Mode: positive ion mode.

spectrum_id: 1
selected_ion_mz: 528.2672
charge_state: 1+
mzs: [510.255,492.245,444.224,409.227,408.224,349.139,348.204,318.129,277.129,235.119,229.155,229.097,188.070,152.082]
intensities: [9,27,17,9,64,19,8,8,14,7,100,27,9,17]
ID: Tentative composition C23H38N5O9+. This ion alone may not settle the call. Retention 59 s.
Fragment ions: 152.082 C7H10N3O+; 188.070 C11H10NO2+; 229.097 C13H13N2O2+; 229.155 C11H21N2O3+; 318.129 C12H20N3O7+; 348.204 C17H26N5O3+; 349.139 C17H21N2O6+; 492.245 C23H34N5O7+; 510.255 C23H36N5O8+

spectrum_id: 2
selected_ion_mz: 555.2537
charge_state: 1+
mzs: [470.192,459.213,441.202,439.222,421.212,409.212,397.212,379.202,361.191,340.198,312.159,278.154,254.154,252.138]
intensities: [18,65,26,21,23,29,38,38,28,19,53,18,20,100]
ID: Candidate ion formulas, none certain: C26H39N2O11+ 0.08. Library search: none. Retention 122 s.

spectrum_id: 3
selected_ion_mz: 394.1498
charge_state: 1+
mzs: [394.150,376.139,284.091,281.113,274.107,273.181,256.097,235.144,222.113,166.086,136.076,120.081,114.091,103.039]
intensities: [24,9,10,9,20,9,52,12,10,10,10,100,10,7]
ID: Tentative composition C19H24NO8+. Retention 160 s.
Fragment ions: 103.039 C4H7O3+; 114.091 C6H12NO+; 120.081 C8H10N+; 136.076 C8H10NO+; 166.086 C9H12NO2+; 222.113 C12H16NO3+; 256.097 C15H14NO3+; 274.107 C15H16NO4+; 284.091 C16H14NO4+; 376.139 C19H22NO7+; 394.150 precursor

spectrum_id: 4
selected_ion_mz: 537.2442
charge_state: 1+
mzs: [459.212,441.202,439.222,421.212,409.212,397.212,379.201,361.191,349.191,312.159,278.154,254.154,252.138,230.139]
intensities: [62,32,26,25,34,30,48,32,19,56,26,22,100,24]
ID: Candidate ion formulas, none certain: C26H37N2O10+ 0.74. The first would be C26H36N2O10 as [M+H]+. If C26H37N2O10+: assigned ions: 459.212 C24H31N2O7+, 441.202 C24H29N2O6+, 439.222 C25H31N2O5+, 421.212 C25H29N2O4+, 409.212 C24H29N2O4+, 397.212 C23H29N2O4+, 379.201 C23H27N2O3+, 361.191 C23H25N2O2+, 312.159 C19H22NO3+, 278.154 C19H20NO+, 254.154 C17H20NO+, 252.138 C17H18NO+, 230.139 C11H20NO4+. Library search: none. Retention 122 s.

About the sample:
Species: Rhodococcus sp. OK302
Mass spectrometer: Q Exactive
Study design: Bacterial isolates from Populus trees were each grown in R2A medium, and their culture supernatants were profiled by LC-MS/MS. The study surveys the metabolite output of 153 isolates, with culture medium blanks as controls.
Medium: R2A
Extract: methanol-water (1:1)
Strain: Rhodococcus sp. OK302
Material: culture supernatant
Method: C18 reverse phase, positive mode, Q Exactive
Study: Populus trees 153 microbial isolates
